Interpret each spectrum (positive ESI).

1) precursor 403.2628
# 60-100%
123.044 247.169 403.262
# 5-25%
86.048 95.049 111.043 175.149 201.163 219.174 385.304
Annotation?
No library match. Formula candidates: C28H35O2+ (score 0.82, explains 60%). Assuming C28H35O2+: fragment formulas: 247.169 C16H23O2+, 219.174 C15H23O+, 175.149 C13H19+, 123.044 C7H7O2+, 111.043 C6H7O2+, 95.049 C6H7O+. Elutes at 8.3 min.

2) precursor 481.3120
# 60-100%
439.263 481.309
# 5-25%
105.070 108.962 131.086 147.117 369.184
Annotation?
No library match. Formula candidates: C34H41O2+ (score 0.29, explains 90%). Fragments with one fitting formula: 147.117 C11H15+, 131.086 C10H11+, 105.070 C8H9+. Elutes at 8.8 min.

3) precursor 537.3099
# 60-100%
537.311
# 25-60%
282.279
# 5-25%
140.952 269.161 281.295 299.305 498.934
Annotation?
Best ion formula, uncertain: C31H47NaO4P+. Another ion of the same compound would help confirm this. Elutes at 8.9 min.

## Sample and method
Source given for the study: environmental samples
Acquired on: Q Exactive
Preparation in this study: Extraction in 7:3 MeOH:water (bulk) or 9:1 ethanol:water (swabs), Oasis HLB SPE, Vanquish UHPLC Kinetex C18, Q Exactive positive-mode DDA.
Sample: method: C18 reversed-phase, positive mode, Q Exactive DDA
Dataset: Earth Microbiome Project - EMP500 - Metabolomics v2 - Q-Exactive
